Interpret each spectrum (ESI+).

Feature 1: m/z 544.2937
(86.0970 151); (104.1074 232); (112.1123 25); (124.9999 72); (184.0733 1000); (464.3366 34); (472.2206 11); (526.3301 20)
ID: Fragments with one fitting formula: 104.1074 C5H14NO+, 86.0970 C5H12N+. Elutes at 598 s.

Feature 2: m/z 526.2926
(79.0549 65) C6H7+; (81.0705 78) C6H9+; (91.0547 87) C7H7+; (93.0704 88) C7H9+; (95.0497 49) C6H7O+; (95.0860 64) C7H11+; (98.9847 39); (102.0554 1000) C4H8NO2+; (104.1076 38); (105.0702 76) C8H9+; (107.0858 61) C8H11+; (109.1017 40); (112.1125 59) C7H14N+; (119.0858 80) C9H11+; (120.0658 108) C4H10NO3+; (121.1012 41) C9H13+; (131.0855 78) C10H11+; (133.1016 71) C10H13+; (145.1011 50) C11H13+; (157.1016 47) C12H13+; (385.2747 212) C25H37O3+; (446.3477 152)
ID: Likely the lipid LPE 22:6 (C27H44NO7P, [M+H]+). Confidence 0.80. Elutes at 600 s.

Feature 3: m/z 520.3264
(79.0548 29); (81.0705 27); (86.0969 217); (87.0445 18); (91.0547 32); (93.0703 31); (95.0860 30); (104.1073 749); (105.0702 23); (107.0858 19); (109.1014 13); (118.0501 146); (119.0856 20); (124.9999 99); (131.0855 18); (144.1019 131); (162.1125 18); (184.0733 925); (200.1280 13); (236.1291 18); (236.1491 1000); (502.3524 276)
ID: Fragments with one fitting formula: 144.1019 C7H14NO2+, 118.0501 C4H8NO3+, 104.1073 C5H14NO+, 86.0969 C5H12N+. Elutes at 601 s.

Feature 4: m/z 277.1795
(85.1017 192) C6H13+; (89.0603 1000); (107.0858 116) C8H11+; (119.0858 189) C9H11+; (121.1015 120) C9H13+; (131.0858 113) C10H11+; (133.0861 215); (137.0597 175) C8H9O2+; (147.0441 661) C9H7O2+; (151.0966 341); (157.1014 138) C12H13+; (161.0963 115) C11H13O+; (165.0547 938) C9H9O3+; (199.1485 119) C15H19+ (loss of C2H6O3); (203.1067 238) C13H15O2+ (loss of C4H10O); (203.1430 119) C14H19O+ (loss of C3H6O2); (217.1585 226) C15H21O+ (loss of C2H4O2); (221.1172 510) C13H17O3+ (loss of C4H8); (245.1538 340) C16H21O2+ (loss of CH4O); (259.1702 152) C17H23O2+ (loss of H2O); (259.2062 131); (277.1804 326) C17H25O3+ (precursor)
ID: Ion C17H25O3+, likely [M+H]+ of C17H24O3; structure open. Confidence 0.90. Elutes at 601 s.

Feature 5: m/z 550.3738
(79.0548 45) C6H7+; (81.0705 29) C6H9+; (91.0547 49) C7H7+; (93.0703 40) C7H9+; (95.0495 15) C6H7O+; (95.0860 33) C7H11+; (104.1074 161) C5H14NO+; (105.0702 29) C8H9+; (107.0859 22) C8H11+; (109.1015 10) C8H13+; (117.0701 23) C9H9+; (119.0858 27) C9H11+; (121.1013 12) C9H13+; (129.0695 10) C10H9+; (131.0856 28) C10H11+; (132.1020 25) C6H14NO2+; (133.1011 13) C10H13+; (145.1010 17) C11H13+; (159.1168 12) C12H15+; (192.1229 107) C8H18NO4+; (248.1496 20) C11H22NO5+; (550.3738 1000) C31H52NO7+ (precursor)
ID: Ion formula probably C31H52NO7+. Confidence 0.76. Elutes at 603 s.

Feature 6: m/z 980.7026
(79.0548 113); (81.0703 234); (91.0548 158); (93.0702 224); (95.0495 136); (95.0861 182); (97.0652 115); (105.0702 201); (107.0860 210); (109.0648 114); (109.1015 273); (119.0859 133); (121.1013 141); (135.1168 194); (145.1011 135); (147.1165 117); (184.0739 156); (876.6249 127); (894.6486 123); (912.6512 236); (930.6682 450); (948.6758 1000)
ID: Fragments with one fitting formula: 145.1011 C11H13+, 135.1168 C10H15+, 121.1013 C9H13+, 119.0859 C9H11+, 109.1015 C8H13+, 109.0648 C7H9O+, 107.0860 C8H11+, 105.0702 C8H9+, 97.0652 C6H9O+, 95.0861 C7H11+, 95.0495 C6H7O+, 93.0702 C7H9+, 91.0548 C7H7+, 81.0703 C6H9+, 79.0548 C6H7+. Elutes at 605 s.

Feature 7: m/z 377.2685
(81.0705 932) C6H9+; (91.0547 603) C7H7+; (93.0703 676) C7H9+; (95.0860 939) C7H11+; (105.0702 670) C8H9+; (107.0860 844) C8H11+; (109.1015 599) C8H13+; (119.0856 770) C9H11+; (121.1014 762) C9H13+; (131.0855 625) C10H11+; (133.1012 839) C10H13+; (135.1168 569) C10H15+; (145.1013 732) C11H13+; (147.1166 449) C11H15+; (157.1011 575) C12H13+; (159.1170 644) C12H15+; (171.1166 516) C13H15+; (173.1326 580) C13H17+; (187.1479 604) C14H19+; (267.2107 675) C20H27+; (285.2209 1000); (377.2702 625) C23H37O4+ (precursor)
ID: The ion is C23H37O4+. Confidence 1.00. Elutes at 605 s.

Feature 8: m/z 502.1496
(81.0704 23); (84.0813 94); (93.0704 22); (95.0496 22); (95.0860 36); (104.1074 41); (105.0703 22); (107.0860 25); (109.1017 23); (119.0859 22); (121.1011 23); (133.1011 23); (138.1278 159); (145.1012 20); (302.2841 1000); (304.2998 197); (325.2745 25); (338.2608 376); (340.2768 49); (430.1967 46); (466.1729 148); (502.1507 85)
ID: Fragments with one fitting formula: 138.1278 C9H16N+, 84.0813 C5H10N+. Elutes at 606 s.

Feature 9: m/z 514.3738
(81.0705 12); (86.0969 38); (100.1124 12); (104.1073 1000) C5H14NO+; (132.1019 199) C6H14NO2+; (476.3363 28); (514.3740 819) C28H52NO7+ (precursor)
ID: [M+H]+ of C28H51NO7; a weak lead is LDGCC 18:2, CCCCCC=CCC=CCCCCCCCC(=O)OCC(O)COC(OCC[N+](C)(C)C)C(=O)[O-] or something close to it. Likely class: Fatty Acyls. Confidence 0.53. Elutes at 606 s.
Possible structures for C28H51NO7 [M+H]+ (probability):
- 53% LDGCC 18:2, CCCCCC=CCC=CCCCCCCCC(=O)OCC(O)COC(OCC[N+](C)(C)C)C(=O)[O-]
- 47% other

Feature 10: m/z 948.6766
(79.0546 140) C6H7+; (81.0704 156) C6H9+; (91.0550 125) C7H7+; (93.0704 215) C7H9+; (95.0860 181) C7H11+; (105.0702 152) C8H9+; (107.0497 88) C7H7O+; (107.0860 202) C8H11+; (109.0652 98) C7H9O+; (109.1014 214) C8H13+; (111.0809 86) C7H11O+; (119.0859 150) C9H11+; (133.1018 100) C10H13+; (135.1172 167) C10H15+; (145.1013 121) C11H13+; (147.1169 108) C11H15+; (184.0734 293) C9H12O4+•; (876.6275 84); (894.6379 126); (912.6533 437); (930.6677 1000) C54H92NO11+ (loss of H2O); (948.6886 234) C54H94NO12+ (precursor)
ID: Tentatively the lipid Hex2Cer 42:5;O2 (C54H95NO13, [M+H-H2O]+). Confidence 0.57. Elutes at 607 s.

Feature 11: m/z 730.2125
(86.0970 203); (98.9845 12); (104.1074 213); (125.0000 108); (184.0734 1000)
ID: Fragments with one fitting formula: 104.1074 C5H14NO+, 86.0970 C5H12N+. Elutes at 611 s.

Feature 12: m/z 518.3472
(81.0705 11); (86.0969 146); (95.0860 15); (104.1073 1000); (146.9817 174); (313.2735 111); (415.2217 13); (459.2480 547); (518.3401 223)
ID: Fragments with one fitting formula: 104.1073 C5H14NO+, 86.0969 C5H12N+. Elutes at 614 s.

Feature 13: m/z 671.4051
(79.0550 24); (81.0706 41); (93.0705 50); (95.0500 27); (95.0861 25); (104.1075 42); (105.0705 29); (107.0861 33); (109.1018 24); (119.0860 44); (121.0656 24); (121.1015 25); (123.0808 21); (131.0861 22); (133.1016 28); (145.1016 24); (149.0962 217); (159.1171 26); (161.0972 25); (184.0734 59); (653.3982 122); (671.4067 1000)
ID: Fragments with one fitting formula: 159.1171 C12H15+, 149.0962 C10H13O+, 145.1016 C11H13+, 133.1016 C10H13+, 131.0861 C10H11+, 123.0808 C8H11O+, 121.1015 C9H13+, 119.0860 C9H11+, 109.1018 C8H13+, 107.0861 C8H11+, 105.0705 C8H9+, 104.1075 C5H14NO+, 95.0861 C7H11+, 93.0705 C7H9+. Elutes at 614 s.

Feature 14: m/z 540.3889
(79.0549 20); (81.0705 20); (86.0970 38); (91.0549 16); (93.0704 24); (95.0498 12); (95.0860 23); (97.0652 13); (100.1126 52) C6H14N+; (104.1074 1000) C5H14NO+; (105.0702 16); (107.0859 17); (109.1016 11); (118.0502 18); (119.0856 17); (121.1012 12); (132.1020 193) C6H14NO2+; (145.1014 12); (256.1124 12); (502.3528 126); (504.3600 24); (540.3923 763) C30H54NO7+ (precursor)
ID: Ion formula probably C30H54NO7+. Confidence 0.82. Elutes at 615 s.

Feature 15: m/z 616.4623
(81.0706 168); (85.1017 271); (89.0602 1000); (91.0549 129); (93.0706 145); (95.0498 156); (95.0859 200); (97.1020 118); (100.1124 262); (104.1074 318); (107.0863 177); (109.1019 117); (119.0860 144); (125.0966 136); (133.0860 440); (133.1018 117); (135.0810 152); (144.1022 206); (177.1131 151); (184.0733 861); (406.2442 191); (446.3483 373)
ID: Fragments with one fitting formula: 144.1022 C7H14NO2+, 135.0810 C9H11O+, 133.1018 C10H13+, 133.0860 C6H13O3+, 125.0966 C8H13O+, 119.0860 C9H11+, 109.1019 C8H13+, 107.0863 C8H11+, 104.1074 C5H14NO+, 100.1124 C6H14N+, 95.0859 C7H11+, 95.0498 C6H7O+, 93.0706 C7H9+, 91.0549 C7H7+, 89.0602 C4H9O2+, 85.1017 C6H13+. Elutes at 617 s.

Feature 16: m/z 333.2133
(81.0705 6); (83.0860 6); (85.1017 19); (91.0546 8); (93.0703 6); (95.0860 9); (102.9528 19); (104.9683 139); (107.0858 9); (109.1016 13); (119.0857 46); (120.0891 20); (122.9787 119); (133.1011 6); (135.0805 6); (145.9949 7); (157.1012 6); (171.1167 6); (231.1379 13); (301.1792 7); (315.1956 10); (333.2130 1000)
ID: Fragments with one fitting formula: 119.0857 C9H11+, 109.1016 C8H13+, 107.0858 C8H11+, 95.0860 C7H11+, 91.0546 C7H7+, 85.1017 C6H13+. Elutes at 619 s.

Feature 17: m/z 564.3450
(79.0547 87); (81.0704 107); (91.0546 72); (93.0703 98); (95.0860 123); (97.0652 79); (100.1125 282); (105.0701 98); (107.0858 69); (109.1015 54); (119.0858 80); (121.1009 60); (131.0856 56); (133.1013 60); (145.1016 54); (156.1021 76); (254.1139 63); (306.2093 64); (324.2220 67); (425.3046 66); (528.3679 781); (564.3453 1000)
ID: Fragments with one fitting formula: 156.1021 C8H14NO2+, 145.1016 C11H13+, 133.1013 C10H13+, 131.0856 C10H11+, 119.0858 C9H11+, 109.1015 C8H13+, 107.0858 C8H11+, 105.0701 C8H9+, 100.1125 C6H14N+, 97.0652 C6H9O+, 95.0860 C7H11+, 93.0703 C7H9+, 91.0546 C7H7+, 81.0704 C6H9+, 79.0547 C6H7+. Elutes at 624 s.

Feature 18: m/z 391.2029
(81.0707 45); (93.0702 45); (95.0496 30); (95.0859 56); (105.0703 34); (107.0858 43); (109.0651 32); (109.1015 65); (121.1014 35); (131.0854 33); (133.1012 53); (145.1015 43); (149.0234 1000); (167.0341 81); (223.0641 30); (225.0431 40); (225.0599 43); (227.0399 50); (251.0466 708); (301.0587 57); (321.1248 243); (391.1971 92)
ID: The ion is C22H32O4P+. Elutes at 628 s.

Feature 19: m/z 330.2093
(85.0654 24); (90.0554 60) C3H8NO2+; (91.0547 501) C7H7+; (93.0703 43) C7H9+; (95.0859 25); (102.0917 85) C5H12NO+; (107.0859 38); (113.0422 38); (127.0577 83) C7H11S+; (135.1169 127) C10H15+; (149.0233 254); (157.1044 30); (169.1045 1000) C10H17S+; (186.1311 169) C10H20NS+; (215.1102 43) C11H19O2S+; (220.1412 93); (229.1256 455) C12H21O2S+; (246.1521 195) C12H24NO2S+ (loss of C5H8O); (270.1884 252) C15H28NOS+ (loss of C2H4O2); (298.1283 39); (298.1835 32); (330.2113 45) C17H32NO3S+ (precursor)
ID: Ion C17H32NO3S+, likely [M+H]+ of C17H31NO3S; structure open. Confidence 0.89. Elutes at 629 s.

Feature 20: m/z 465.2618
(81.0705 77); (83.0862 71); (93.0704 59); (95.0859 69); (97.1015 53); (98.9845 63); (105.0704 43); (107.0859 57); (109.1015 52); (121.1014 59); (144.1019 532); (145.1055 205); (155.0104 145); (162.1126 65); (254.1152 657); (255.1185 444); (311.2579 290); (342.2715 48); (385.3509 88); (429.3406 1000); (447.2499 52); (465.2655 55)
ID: Ion formula probably C22H42O8P+. A better scan would help confirm this. Elutes at 630 s.

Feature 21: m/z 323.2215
(81.0704 444) C6H9+; (89.0602 259); (93.0704 308) C7H9+; (95.0859 323) C7H11+; (105.0702 225) C8H9+; (107.0859 391) C8H11+; (109.0651 275) C7H9O+; (109.1015 321) C8H13+; (117.0548 1000) C5H9O3+; (118.0581 414); (119.0857 314) C9H11+; (121.1014 337) C9H13+; (123.1170 335) C9H15+; (133.1013 264) C10H13+; (139.1118 495) C9H15O+; (149.0232 542) C8H5O3+; (161.1324 477) C12H17+; (173.1322 206) C13H17+; (179.1426 224) C12H19O+; (187.1484 215) C14H19+; (287.2007 279) C19H27O2+ (loss of 2 H2O); (305.2132 345)
ID: Ion C19H31O4+, likely [M+H]+ of C19H30O4; structure open. Confidence 0.72. Elutes at 634 s.

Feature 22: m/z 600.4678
(81.0704 83) C6H9+; (86.0969 75); (89.0603 306) C4H9O2+; (91.0545 51) C7H7+; (93.0705 53) C7H9+; (95.0497 58) C6H7O+; (95.0862 81) C7H11+; (104.1074 1000); (109.0653 52) C7H9O+; (109.1013 93) C8H13+; (119.0859 57) C9H11+; (121.1017 53) C9H13+; (132.1021 198); (133.0862 223) C6H13O3+; (133.1013 63) C10H13+; (145.1017 58) C11H13+; (149.0964 52) C10H13O+; (159.1169 53) C12H15+; (161.1326 48) C12H17+; (177.1125 54) C8H17O4+; (184.0729 139) C9H12O4+•; (415.2528 60)
ID: Ion formula probably C30H66NO10+. Confidence 0.90. Elutes at 635 s.

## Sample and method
Source given for the study: environmental samples
MS platform: Q Exactive
Setting: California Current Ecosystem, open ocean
Extract: solid-phase extraction, PPL cartridge
Material: seawater dissolved organic matter
Study: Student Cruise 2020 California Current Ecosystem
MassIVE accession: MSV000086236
